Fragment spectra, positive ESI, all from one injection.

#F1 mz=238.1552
84.0816:8[C5H10N+] 84.9603:10 97.0765:11[C5H9N2+] 107.1135:6 108.0808:7[C7H10N+] 137.1079:7[C8H13N2+] 152.0821:7[C7H10N3O+] 164.0054:7 165.1025:8[C9H13N2O+] 179.1185:7[C10H15N2O+] 196.1084:7[C9H14N3O2+] 208.1432:8 220.1448:13[C12H18N3O+] 238.1556:100[C12H20N3O2+ (precursor)]
Which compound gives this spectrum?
Tentative composition C12H20N3O2+. Estimated probability 0.79. Retention time: 0.5 min.

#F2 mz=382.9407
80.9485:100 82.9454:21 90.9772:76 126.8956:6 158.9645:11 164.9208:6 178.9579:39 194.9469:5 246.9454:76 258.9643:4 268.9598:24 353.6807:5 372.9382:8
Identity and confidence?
Likely inorganic or metal-containing ion. Estimated probability 0.65. Retention time: 0.6 min.

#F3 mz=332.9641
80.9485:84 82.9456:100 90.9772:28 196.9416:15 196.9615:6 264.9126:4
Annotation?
Likely inorganic or metal-containing ion. Estimated probability 0.80. Retention time: 0.6 min.

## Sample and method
MS platform: Q Exactive
Study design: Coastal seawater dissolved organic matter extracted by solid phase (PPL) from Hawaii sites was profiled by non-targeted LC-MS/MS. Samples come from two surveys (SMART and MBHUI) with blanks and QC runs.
Run type: blank
Study: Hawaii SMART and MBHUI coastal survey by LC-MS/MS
Tags: DOM, Hawaii, Non-targeted LC-MS/MS
Accession: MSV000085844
